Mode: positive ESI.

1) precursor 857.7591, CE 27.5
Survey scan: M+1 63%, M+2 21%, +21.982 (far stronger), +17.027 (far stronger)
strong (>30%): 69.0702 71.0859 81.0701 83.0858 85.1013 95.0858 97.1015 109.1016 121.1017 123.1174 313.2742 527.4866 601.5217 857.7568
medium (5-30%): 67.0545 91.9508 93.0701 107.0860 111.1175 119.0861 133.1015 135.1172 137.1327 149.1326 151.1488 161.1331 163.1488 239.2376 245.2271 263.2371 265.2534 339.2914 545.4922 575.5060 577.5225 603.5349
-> Ion C55H101O6+, likely [M+H]+ of C55H100O6; structure open. This scan alone may not settle the call. (p = 0.75). tR 1251 s.
Peak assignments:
m/z 857.7568 C55H101O6+ (precursor)
m/z 603.5349 C39H71O4+
m/z 601.5217 C39H69O4+
m/z 577.5225 C37H69O4+
m/z 575.5060 C37H67O4+
m/z 545.4922 C36H65O3+
m/z 527.4866 C36H63O2+
m/z 339.2914 C21H39O3+
m/z 313.2742 C19H37O3+
m/z 265.2534 C18H33O+
m/z 263.2371 C18H31O+
m/z 245.2271 C18H29+
m/z 239.2376 C16H31O+
m/z 163.1488 C12H19+
m/z 161.1331 C12H17+
m/z 151.1488 C11H19+
m/z 149.1326 C11H17+
m/z 137.1327 C10H17+
m/z 135.1172 C10H15+
m/z 133.1015 C10H13+
m/z 123.1174 C9H15+
m/z 121.1017 C9H13+
m/z 119.0861 C9H11+
m/z 111.1175 C8H15+
m/z 109.1016 C8H13+
m/z 107.0860 C8H11+
m/z 97.1015 C7H13+
m/z 95.0858 C7H11+
m/z 93.0701 C7H9+
m/z 85.1013 C6H13+
m/z 83.0858 C6H11+
m/z 81.0701 C6H9+
m/z 71.0859 C5H11+
m/z 69.0702 C5H9+
m/z 67.0545 C5H7+

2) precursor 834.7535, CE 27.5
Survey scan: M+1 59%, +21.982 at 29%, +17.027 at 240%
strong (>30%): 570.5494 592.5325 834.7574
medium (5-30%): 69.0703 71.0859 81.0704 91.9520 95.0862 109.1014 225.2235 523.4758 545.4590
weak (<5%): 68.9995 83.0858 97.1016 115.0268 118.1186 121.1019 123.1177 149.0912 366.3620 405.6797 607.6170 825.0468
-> Tentative composition C52H100NO6+. (p = 0.58). tR 1253 s.
Peak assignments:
m/z 834.7574 C52H100NO6+ (precursor)
m/z 592.5325 C37H70NO4+
m/z 570.5494 C35H72NO4+
m/z 523.4758 C33H63O4+
m/z 225.2235 C15H29O+
m/z 123.1177 C9H15+
m/z 121.1019 C9H13+
m/z 109.1014 C8H13+
m/z 97.1016 C7H13+
m/z 95.0862 C7H11+
m/z 83.0858 C6H11+
m/z 81.0704 C6H9+
m/z 71.0859 C5H11+
m/z 69.0703 C5H9+

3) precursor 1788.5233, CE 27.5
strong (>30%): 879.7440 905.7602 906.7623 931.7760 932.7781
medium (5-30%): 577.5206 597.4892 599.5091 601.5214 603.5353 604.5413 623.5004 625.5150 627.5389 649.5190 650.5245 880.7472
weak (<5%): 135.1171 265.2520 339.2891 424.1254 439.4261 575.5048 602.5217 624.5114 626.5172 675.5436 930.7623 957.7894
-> Composition C114H204NaO12+; not identified further. This ion alone may not settle the call. Some main peaks are unassigned, so the spectrum may be mixed. tR 1253 s.

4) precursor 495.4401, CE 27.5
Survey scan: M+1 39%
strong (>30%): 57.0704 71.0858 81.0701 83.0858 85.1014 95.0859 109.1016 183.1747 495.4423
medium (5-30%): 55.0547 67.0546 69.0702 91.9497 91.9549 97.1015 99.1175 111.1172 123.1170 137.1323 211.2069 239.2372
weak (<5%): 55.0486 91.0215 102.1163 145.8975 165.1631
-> Tentative composition C31H59O4+. tR 1253 s.
Peak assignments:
m/z 495.4423 C31H59O4+ (precursor)
m/z 239.2372 C16H31O+
m/z 211.2069 C14H27O+
m/z 183.1747 C12H23O+
m/z 165.1631 C12H21+
m/z 137.1323 C10H17+
m/z 123.1170 C9H15+
m/z 111.1172 C8H15+
m/z 109.1016 C8H13+
m/z 99.1175 C7H15+
m/z 97.1015 C7H13+
m/z 95.0859 C7H11+
m/z 85.1014 C6H13+
m/z 83.0858 C6H11+
m/z 81.0701 C6H9+
m/z 71.0858 C5H11+
m/z 69.0702 C5H9+
m/z 67.0546 C5H7+
m/z 57.0704 C4H9+
m/z 55.0547 C4H7+

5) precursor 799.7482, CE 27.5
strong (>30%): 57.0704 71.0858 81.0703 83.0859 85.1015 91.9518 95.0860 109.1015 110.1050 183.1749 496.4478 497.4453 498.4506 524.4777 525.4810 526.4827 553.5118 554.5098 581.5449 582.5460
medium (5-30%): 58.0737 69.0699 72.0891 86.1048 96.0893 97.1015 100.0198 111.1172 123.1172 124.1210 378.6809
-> Small ions: 123.1172 C9H15+, 111.1172 C8H15+, 97.1015 C7H13+, 95.0860 C7H11+, 85.1015 C6H13+, 83.0859 C6H11+, 81.0703 C6H9+, 71.0858 C5H11+, 69.0699 C5H9+, 57.0704 C4H9+. tR 1253 s.

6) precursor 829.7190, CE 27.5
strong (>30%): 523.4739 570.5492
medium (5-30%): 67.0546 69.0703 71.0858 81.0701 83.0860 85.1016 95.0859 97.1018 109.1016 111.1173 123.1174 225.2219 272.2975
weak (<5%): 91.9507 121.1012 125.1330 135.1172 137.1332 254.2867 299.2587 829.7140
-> Tentative composition C51H96NaO6+. What was isolated is the M+2 isotope of that ion. The spectrum may be mixed. tR 1253 s.

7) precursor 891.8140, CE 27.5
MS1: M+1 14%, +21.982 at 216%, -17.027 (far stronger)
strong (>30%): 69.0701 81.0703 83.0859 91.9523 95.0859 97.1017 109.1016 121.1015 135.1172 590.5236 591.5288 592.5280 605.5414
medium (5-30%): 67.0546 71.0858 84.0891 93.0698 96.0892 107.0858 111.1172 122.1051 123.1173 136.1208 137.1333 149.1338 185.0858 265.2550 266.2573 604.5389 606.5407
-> Small ions: 149.1338 C11H17+, 137.1333 C10H17+, 123.1173 C9H15+, 111.1172 C8H15+, 109.1016 C8H13+, 97.1017 C7H13+, 95.0859 C7H11+, 83.0859 C6H11+, 81.0703 C6H9+, 71.0858 C5H11+, 69.0701 C5H9+, 67.0546 C5H7+. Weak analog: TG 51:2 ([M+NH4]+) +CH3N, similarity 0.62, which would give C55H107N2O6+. tR 1253 s.

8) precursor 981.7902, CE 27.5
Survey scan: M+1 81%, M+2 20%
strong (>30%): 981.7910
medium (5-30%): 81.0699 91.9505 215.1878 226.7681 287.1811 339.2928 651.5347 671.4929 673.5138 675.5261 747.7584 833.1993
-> Tentative composition C63H106NaO6+. This ion alone may not settle the call. tR 1253 s.

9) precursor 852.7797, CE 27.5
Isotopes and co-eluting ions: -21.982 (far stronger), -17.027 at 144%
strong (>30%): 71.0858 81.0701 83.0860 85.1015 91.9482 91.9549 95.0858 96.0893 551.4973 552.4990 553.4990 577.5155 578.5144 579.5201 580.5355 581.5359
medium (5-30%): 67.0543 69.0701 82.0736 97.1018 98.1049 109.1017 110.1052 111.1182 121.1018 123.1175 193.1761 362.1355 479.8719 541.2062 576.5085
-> Small ions: 123.1175 C9H15+, 121.1018 C9H13+, 111.1182 C8H15+, 109.1017 C8H13+, 97.1018 C7H13+, 85.1015 C6H13+, 83.0860 C6H11+, 71.0858 C5H11+, 69.0701 C5H9+. tR 1254 s.

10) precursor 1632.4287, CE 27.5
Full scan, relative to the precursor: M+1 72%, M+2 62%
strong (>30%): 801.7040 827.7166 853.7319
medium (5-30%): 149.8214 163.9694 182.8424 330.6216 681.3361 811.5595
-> Composition C102H192NaO12+; not identified further. This ion alone may not settle the call. Some main peaks are unassigned, so the spectrum may be mixed. tR 1254 s.

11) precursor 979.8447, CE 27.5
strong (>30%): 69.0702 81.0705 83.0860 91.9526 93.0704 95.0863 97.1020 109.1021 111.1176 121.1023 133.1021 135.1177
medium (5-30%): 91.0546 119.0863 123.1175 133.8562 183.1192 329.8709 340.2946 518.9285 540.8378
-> Tentative composition C62H111N2O6+. This ion alone may not settle the call. (p = 0.87). tR 1254 s.
Peak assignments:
m/z 183.1192 C14H15+
m/z 135.1177 C10H15+
m/z 133.1021 C10H13+
m/z 123.1175 C9H15+
m/z 121.1023 C9H13+
m/z 119.0863 C9H11+
m/z 111.1176 C8H15+
m/z 109.1021 C8H13+
m/z 97.1020 C7H13+
m/z 95.0863 C7H11+
m/z 93.0704 C7H9+
m/z 91.0546 C7H7+
m/z 83.0860 C6H11+
m/z 81.0705 C6H9+
m/z 69.0702 C5H9+

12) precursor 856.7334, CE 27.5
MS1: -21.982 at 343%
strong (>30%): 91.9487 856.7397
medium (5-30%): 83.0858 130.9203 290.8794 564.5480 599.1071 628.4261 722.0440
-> Composition C52H99NNaO6+; not identified further. This ion alone may not settle the call. tR 1254 s.

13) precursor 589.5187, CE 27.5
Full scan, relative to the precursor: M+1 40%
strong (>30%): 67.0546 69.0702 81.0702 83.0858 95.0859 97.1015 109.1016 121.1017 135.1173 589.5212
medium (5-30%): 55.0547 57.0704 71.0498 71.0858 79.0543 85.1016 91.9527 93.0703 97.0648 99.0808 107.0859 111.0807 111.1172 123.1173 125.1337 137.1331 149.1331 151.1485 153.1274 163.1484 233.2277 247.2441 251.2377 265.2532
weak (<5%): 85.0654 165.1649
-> Ion C38H69O4+, likely [M+H-H2O]+ of C38H70O5; structure open. (p = 0.88). tR 1256 s.
Peak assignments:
m/z 589.5212 C38H69O4+ (precursor)
m/z 265.2532 C18H33O+
m/z 251.2377 C17H31O+
m/z 247.2441 C18H31+
m/z 233.2277 C17H29+
m/z 165.1649 C12H21+
m/z 163.1484 C12H19+
m/z 153.1274 C10H17O+
m/z 151.1485 C11H19+
m/z 149.1331 C11H17+
m/z 137.1331 C10H17+
m/z 135.1173 C10H15+
m/z 125.1337 C9H17+
m/z 123.1173 C9H15+
m/z 121.1017 C9H13+
m/z 111.1172 C8H15+
m/z 111.0807 C7H11O+
m/z 109.1016 C8H13+
m/z 107.0859 C8H11+
m/z 99.0808 C6H11O+
m/z 97.1015 C7H13+
m/z 97.0648 C6H9O+
m/z 95.0859 C7H11+
m/z 93.0703 C7H9+
m/z 85.1016 C6H13+
m/z 85.0654 C5H9O+
m/z 83.0858 C6H11+
m/z 81.0702 C6H9+
m/z 79.0543 C6H7+
m/z 71.0858 C5H11+
m/z 71.0498 C4H7O+
m/z 69.0702 C5H9+
m/z 67.0546 C5H7+
m/z 57.0704 C4H9+
m/z 55.0547 C4H7+

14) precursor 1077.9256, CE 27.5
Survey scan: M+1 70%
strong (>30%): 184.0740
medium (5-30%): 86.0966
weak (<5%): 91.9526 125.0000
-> Tentative composition C65H126N2O7P+. (p = 0.64). tR 1256 s.
Peak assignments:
m/z 184.0740 C5H15NO4P+
m/z 86.0966 C5H12N+

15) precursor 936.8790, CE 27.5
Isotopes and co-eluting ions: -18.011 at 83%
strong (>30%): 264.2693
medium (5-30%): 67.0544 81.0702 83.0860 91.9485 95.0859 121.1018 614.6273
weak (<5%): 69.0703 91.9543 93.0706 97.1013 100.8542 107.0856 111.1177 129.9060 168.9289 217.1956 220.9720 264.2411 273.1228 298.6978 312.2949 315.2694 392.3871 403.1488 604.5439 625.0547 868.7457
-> Small ions: 121.1018 C9H13+, 95.0859 C7H11+, 83.0860 C6H11+, 81.0702 C6H9+, 67.0544 C5H7+. tR 1256 s.

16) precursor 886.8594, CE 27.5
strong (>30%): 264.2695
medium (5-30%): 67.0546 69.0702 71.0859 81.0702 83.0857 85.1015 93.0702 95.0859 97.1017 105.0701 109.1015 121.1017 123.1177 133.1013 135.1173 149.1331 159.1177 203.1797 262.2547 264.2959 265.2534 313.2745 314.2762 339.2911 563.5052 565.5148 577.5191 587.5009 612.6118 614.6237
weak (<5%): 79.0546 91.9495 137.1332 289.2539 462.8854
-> Small ions: 159.1177 C12H15+, 149.1331 C11H17+, 135.1173 C10H15+, 123.1177 C9H15+, 121.1017 C9H13+, 97.1017 C7H13+, 95.0859 C7H11+, 85.1015 C6H13+, 83.0857 C6H11+, 81.0702 C6H9+, 71.0859 C5H11+, 69.0702 C5H9+, 67.0546 C5H7+. The spectrum may be mixed. tR 1256 s.

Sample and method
Species: Mus musculus
Acquired on: Thermo Q Exactive Orbitrap
Study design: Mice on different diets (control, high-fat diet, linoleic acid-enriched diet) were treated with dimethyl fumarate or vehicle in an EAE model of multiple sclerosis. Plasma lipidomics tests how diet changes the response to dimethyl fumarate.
Run details: material: blood plasma; treatment: dimethyl fumarate; medium: linoleic acid-enriched diet; diet: LA; chromatography: Reversed phase; Thermo Acclaim C30 (150 x 2.1mm,3um)
Data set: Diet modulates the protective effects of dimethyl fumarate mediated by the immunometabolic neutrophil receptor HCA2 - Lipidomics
